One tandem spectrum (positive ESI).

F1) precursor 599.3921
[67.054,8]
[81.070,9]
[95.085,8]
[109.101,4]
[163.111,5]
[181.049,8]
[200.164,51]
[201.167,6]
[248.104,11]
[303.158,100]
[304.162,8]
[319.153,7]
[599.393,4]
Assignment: By mass alone: 95.085 C7H11+, 81.070 C6H9+, 67.054 C5H7+. No formula scored well. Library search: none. Elutes at 505 s.

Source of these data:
Organism or sample type: Alternaria
Mass spectrometer: Q Exactive
This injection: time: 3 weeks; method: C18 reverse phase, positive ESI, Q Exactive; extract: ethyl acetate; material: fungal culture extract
Data set: Chemical and Genetic Fungal Diversity
Keywords: LCMS, ALTERNARIA
